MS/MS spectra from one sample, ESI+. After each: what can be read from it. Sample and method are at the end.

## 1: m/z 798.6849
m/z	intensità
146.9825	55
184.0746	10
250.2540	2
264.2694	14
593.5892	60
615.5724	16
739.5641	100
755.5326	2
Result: Tentative composition C47H92NO8+. A better scan would help confirm this. Eluted at 24.2 min.

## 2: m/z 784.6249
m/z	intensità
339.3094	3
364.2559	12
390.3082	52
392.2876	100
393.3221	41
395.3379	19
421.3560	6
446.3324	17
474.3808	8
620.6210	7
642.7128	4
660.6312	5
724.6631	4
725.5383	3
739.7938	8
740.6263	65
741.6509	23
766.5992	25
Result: Tentative composition C45H87NO7P+. A better scan would help confirm this. Eluted at 24.2 min.

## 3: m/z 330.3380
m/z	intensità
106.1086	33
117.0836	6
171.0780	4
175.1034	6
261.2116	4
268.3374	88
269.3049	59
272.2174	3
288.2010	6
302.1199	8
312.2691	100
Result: Tentative composition C20H44NO2+. A better scan would help confirm this. Much of the strong signal is not assigned to this ion. Eluted at 24.2 min.

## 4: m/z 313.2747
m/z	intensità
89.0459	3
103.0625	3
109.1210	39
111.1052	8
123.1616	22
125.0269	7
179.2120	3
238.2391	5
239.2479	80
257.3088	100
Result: Ion formula C19H37O3+; adduct and structure open. A better scan would help confirm this. Much of the strong signal is not assigned to this ion. Eluted at 24.3 min.

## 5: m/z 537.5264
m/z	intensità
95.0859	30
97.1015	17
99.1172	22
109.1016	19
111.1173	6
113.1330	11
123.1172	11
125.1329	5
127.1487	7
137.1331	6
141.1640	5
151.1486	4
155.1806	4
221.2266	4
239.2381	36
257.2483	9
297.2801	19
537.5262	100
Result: Tentative formulas, best first: C35H69O3+, score 0.88. Top candidate: [M+H]+ of C35H68O3. Assuming C35H69O3+: fragments: 297.2801 C19H37O2+, 257.2483 C16H33O2+, 239.2381 C16H31O+, 221.2266 C16H29+, 155.1806 C11H23+, 151.1486 C11H19+, 141.1640 C10H21+, 137.1331 C10H17+, 127.1487 C9H19+, 125.1329 C9H17+, 123.1172 C9H15+, 113.1330 C8H17+, 111.1173 C8H15+, 109.1016 C8H13+, 99.1172 C7H15+, 97.1015 C7H13+, 95.0859 C7H11+. Eluted at 24.3 min.

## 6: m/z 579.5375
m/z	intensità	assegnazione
95.0859	34	C7H11+
97.1015	15	C7H13+
99.0808	1
99.1171	1	C7H15+
109.1016	23	C8H13+
111.1172	7	C8H15+
113.1330	1
123.1173	14	C9H15+
125.1329	3	C9H17+
137.1330	7	C10H17+
151.1488	3	C11H19+
165.1645	2	C12H21+
179.1802	1
221.2272	2	C16H29+
239.2379	14	C16H31O+
249.2586	2	C18H33+
267.2693	9	C18H35O+
579.5362	100	C37H71O4+ (precursor)
Result: Tentative composition C37H71O4+. Eluted at 24.3 min.

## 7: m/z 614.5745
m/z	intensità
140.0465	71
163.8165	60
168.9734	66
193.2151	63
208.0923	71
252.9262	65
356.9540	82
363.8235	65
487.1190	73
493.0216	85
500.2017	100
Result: Ion formula C37H76NO5+; adduct and structure open. A better scan would help confirm this. Eluted at 24.4 min.

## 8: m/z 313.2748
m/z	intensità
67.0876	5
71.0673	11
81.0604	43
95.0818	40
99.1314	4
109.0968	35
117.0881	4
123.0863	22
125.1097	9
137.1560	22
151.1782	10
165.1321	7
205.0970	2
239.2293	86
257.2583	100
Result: Ion formula C19H37O3+; adduct and structure open. A better scan would help confirm this. Much of the strong signal is not assigned to this ion. Eluted at 24.4 min.

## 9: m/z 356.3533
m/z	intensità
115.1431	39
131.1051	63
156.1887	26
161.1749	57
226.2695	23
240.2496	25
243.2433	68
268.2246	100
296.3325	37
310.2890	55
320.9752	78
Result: C22H46NO2+; most likely C22H45NO2 as [M+H]+. No structure assigned. Eluted at 24.4 min.

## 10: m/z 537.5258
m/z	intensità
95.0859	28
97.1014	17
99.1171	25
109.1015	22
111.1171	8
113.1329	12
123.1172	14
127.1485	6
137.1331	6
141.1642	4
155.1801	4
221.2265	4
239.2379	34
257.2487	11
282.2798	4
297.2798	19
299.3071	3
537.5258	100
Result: Tentative formulas, best first: C35H69O3+, score 0.89. Top candidate: [M+H]+ of C35H68O3. Assuming C35H69O3+: main product ions: 297.2798 C19H37O2+, 257.2487 C16H33O2+, 239.2379 C16H31O+, 221.2265 C16H29+, 155.1801 C11H23+, 141.1642 C10H21+, 137.1331 C10H17+, 127.1485 C9H19+, 123.1172 C9H15+, 113.1329 C8H17+, 111.1171 C8H15+, 109.1015 C8H13+, 99.1171 C7H15+, 97.1014 C7H13+, 95.0859 C7H11+. Eluted at 24.5 min.

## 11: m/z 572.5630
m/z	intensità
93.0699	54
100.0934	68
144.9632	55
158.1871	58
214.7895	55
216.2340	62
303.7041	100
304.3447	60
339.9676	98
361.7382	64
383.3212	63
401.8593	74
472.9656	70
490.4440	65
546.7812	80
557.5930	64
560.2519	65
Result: Tentative composition C35H74NO4+. A better scan would help confirm this. Eluted at 24.5 min.

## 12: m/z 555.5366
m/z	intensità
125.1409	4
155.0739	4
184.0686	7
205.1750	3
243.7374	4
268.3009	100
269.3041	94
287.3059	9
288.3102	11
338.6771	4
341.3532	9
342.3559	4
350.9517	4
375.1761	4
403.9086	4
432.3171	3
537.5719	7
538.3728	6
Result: Tentative composition C35H71O4+. Another ion of the same compound would help confirm this. Much of the strong signal is not assigned to this ion. Eluted at 24.5 min.

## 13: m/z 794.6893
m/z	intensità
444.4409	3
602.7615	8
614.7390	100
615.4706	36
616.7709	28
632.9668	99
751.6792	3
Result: Ion formula C48H92NO7+; adduct and structure open. A better scan would help confirm this. Much of the strong signal is not assigned to this ion. Eluted at 24.6 min.

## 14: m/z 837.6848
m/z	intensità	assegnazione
92.9659	20
93.0773	4
146.9824	13	C2H5NaO4P+
632.6353	2
654.6186	100	C42H81NNaO2+
778.6114	49	C44H86NNaO6P+ (loss of C3H9N)
837.6911	84	C47H95N2NaO6P+ (precursor)
Result: Probably SM 42:1;O2, C47H95N2O6P, as [M+Na]+. Eluted at 24.6 min.

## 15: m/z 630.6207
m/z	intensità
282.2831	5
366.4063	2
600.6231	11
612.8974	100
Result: Ion formula C42H80NO2+; adduct and structure open. A better scan would help confirm this. Much of the strong signal is not assigned to this ion. Eluted at 24.6 min.

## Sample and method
Source: Homo sapiens
MS platform: LTQ Orbitrap Velos
Sample metadata: material: cells; treatment: viral protein NSP5 C145A mutant plasmid; strain: HEK293T; time: 48 h
Project: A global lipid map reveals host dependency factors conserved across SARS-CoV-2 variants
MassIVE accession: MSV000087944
